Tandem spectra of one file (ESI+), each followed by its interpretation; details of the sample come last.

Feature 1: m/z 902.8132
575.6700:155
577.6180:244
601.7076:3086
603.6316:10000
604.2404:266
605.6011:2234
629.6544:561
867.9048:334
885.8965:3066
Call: The ion is C57H108NO6+. A better scan would help confirm this. Confidence 0.97. Retention 28.3 min.

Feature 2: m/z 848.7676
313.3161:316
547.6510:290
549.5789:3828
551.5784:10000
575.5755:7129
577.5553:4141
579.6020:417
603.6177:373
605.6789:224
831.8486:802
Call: The ion is C53H102NO6+. A better scan would help confirm this. Retention 28.0 min.

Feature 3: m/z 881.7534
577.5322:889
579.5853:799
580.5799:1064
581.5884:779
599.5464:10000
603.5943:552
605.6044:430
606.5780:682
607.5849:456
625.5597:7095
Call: Best ion formula, uncertain: C55H102NaO6+. This ion alone may not settle the call. Retention 28.2 min.

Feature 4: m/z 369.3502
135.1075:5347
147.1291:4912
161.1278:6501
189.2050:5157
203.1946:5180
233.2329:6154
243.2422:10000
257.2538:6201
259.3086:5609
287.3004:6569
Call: The ion is C27H45+. A better scan would help confirm this. Some main peaks are unassigned, so the spectrum may be mixed. Retention 28.4 min.

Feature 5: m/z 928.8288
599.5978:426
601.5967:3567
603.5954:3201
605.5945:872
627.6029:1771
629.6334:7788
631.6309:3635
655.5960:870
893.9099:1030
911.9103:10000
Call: Best ion formula, uncertain: C59H110NO6+. Retention 28.3 min.

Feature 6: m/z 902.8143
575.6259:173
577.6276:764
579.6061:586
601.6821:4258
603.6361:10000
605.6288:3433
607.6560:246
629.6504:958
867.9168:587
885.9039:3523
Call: The ion is C57H108NO6+. A better scan would help confirm this. Retention 28.5 min.

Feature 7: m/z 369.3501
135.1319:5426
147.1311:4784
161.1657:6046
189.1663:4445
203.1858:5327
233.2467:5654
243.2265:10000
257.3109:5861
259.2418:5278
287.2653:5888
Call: Best ion formula, uncertain: C27H45+. A better scan would help confirm this. Some main peaks are unassigned, so the spectrum may be mixed. Retention 28.1 min.

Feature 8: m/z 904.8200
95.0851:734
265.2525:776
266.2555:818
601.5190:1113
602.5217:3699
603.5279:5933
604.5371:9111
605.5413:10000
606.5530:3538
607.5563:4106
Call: The ion is C57H108NO6+. What was isolated is the M+2 isotope of that ion. Retention 28.3 min.

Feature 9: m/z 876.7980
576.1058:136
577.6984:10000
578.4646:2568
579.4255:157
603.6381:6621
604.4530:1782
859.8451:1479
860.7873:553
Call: The ion is C55H106NO6+. A better scan would help confirm this. Retention 28.1 min.

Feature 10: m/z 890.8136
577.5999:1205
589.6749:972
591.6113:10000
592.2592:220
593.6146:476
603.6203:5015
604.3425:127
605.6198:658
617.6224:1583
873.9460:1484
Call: The ion is C56H108NO6+. A better scan would help confirm this. Retention 28.5 min.

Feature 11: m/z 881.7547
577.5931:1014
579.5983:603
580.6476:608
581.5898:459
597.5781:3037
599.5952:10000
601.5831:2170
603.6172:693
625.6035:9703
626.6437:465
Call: C55H102NaO6+; most likely C55H102O6 as [M+Na]+. No structure assigned. Class: Glycerolipids. A better scan would help confirm this. Confidence 0.90. Retention 28.4 min.
Fragment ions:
  m/z 599.5952 C38H79O4+
  m/z 597.5781 C38H77O4+
  m/z 577.5931 C39H77O2+

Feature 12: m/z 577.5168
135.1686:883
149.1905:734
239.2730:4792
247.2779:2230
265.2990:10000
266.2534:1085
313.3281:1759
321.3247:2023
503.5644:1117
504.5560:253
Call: The ion is C37H69O4+. A better scan would help confirm this. Retention 28.2 min.

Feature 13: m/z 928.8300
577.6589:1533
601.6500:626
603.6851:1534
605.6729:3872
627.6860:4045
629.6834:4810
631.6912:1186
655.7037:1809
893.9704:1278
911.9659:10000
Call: Best ion formula, uncertain: C59H110NO6+. Retention 28.5 min.

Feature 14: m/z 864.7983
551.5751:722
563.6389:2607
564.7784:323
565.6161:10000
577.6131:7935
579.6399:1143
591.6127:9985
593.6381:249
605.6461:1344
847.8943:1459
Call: The ion is C54H106NO6+. Class: Glycerolipids. A better scan would help confirm this. Confidence 0.96. Retention 28.5 min.
Fragment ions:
  m/z 551.5751 C37H75O2+

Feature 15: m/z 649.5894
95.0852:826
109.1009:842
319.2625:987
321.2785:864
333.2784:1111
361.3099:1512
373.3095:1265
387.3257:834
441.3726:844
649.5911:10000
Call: Tentatively the lipid CE 18:2 (C45H76O2, [M+H]+). Confidence 0.51. Retention 28.6 min.
Fragment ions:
  m/z 649.5911 C45H77O2+ precursor
  m/z 441.3726 C30H49O2+
  m/z 387.3257 C26H43O2+
  m/z 373.3095 C25H41O2+
  m/z 361.3099 C24H41O2+
  m/z 333.2784 C22H37O2+
  m/z 321.2785 C21H37O2+
  m/z 319.2625 C21H35O2+
  m/z 109.1009 C8H13+
  m/z 95.0852 C7H11+

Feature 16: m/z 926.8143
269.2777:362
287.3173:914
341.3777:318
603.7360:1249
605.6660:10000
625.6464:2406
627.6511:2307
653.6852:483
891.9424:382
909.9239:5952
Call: The ion is C59H108NO6+. A better scan would help confirm this. Retention 28.1 min.

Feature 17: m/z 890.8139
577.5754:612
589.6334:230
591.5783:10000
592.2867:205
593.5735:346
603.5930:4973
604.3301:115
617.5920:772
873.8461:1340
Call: The ion is C56H108NO6+. A better scan would help confirm this. Retention 28.4 min.

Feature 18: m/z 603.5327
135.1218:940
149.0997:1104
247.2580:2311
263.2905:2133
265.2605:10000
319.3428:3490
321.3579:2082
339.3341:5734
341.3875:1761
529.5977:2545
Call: Best ion formula, uncertain: C39H71O4+. Retention 28.3 min.

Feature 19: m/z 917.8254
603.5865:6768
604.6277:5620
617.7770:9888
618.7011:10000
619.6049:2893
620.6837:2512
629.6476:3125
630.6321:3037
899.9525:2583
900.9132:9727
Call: Best ion formula, uncertain: C57H109N2O6+. This ion alone may not settle the call. Retention 28.4 min.

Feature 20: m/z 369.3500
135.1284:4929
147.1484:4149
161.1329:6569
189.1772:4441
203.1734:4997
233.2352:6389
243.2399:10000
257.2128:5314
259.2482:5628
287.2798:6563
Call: The ion is C27H45+. A better scan would help confirm this. Some main peaks are unassigned, so the spectrum may be mixed. Retention 28.7 min.

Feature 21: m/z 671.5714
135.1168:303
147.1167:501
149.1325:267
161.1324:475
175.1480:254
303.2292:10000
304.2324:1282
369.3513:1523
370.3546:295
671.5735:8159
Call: Tentatively the lipid CE 18:2 (C45H76O2, [M+Na]+). Confidence 0.58. Retention 28.7 min.
Fragment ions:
  m/z 671.5735 C45H76NaO2+ precursor
  m/z 369.3513 C27H45+
  m/z 303.2292 C18H32NaO2+
  m/z 161.1324 C12H17+
  m/z 147.1167 C11H15+

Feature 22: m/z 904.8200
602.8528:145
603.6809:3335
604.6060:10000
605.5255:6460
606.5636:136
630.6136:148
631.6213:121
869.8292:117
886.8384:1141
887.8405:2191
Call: Best ion formula, uncertain: C57H108NO6+. What was isolated is the M+2 isotope of that ion. Retention 28.2 min.

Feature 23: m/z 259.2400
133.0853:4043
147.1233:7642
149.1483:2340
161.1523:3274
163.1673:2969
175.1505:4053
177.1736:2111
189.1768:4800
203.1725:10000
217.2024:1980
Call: The ion is C19H31+. A better scan would help confirm this. Some main peaks are unassigned, so the spectrum may be mixed. Retention 28.6 min.

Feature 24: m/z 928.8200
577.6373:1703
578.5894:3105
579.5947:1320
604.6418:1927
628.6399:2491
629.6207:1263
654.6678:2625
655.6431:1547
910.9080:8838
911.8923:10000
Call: The ion is C59H108NO6+. What was isolated is the M+2 isotope of that ion. Retention 28.0 min.

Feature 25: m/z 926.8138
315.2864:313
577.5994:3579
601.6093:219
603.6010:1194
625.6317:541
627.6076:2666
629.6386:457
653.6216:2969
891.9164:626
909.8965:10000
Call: Best ion formula, uncertain: C59H108NO6+. Some main peaks are unassigned, so the spectrum may be mixed. Retention 28.0 min.

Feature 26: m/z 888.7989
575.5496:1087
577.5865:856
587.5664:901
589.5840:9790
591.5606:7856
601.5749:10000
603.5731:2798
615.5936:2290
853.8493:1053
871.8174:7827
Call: Best ion formula, uncertain: C56H106NO6+. Retention 28.1 min.

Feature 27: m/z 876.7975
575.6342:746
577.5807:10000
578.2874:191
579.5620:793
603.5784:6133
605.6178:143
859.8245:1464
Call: The ion is C55H106NO6+. A better scan would help confirm this. Confidence 0.92. Retention 28.3 min.

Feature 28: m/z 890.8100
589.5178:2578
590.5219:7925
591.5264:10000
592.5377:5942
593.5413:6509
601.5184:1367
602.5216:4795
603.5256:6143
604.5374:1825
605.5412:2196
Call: The ion is C56H106NO6+. What was isolated is the M+2 isotope of that ion. Retention 28.0 min.

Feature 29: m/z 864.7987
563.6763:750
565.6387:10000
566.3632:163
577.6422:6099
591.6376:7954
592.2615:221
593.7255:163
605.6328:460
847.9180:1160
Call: The ion is C54H106NO6+. A better scan would help confirm this. Retention 28.4 min.

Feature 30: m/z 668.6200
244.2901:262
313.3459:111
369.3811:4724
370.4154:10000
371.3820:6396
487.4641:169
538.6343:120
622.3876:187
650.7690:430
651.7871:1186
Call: Best ion formula, uncertain: C41H82NO5+. A better scan would help confirm this. Retention 28.6 min.

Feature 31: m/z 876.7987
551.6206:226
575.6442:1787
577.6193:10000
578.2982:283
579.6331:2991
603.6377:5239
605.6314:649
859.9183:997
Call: Best ion formula, uncertain: C55H106NO6+. A better scan would help confirm this. Retention 28.5 min.

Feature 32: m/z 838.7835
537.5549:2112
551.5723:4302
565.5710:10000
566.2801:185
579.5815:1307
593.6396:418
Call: Best ion formula, uncertain: C52H104NO6+. Retention 28.4 min.

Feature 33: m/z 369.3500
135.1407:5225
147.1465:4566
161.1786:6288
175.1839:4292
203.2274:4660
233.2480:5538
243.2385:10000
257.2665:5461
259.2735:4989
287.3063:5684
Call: The ion is C27H45+. A better scan would help confirm this. Some main peaks are unassigned, so the spectrum may be mixed. Retention 28.6 min.

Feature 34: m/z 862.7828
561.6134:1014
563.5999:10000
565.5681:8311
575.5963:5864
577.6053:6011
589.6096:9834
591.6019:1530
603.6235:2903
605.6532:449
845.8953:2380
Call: The ion is C54H104NO6+. A better scan would help confirm this. Retention 28.1 min.

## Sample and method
MS platform: LTQ Velos ETD
Run type: pooled QC
Method: LC-MS/MS lipidomics, positive mode
Data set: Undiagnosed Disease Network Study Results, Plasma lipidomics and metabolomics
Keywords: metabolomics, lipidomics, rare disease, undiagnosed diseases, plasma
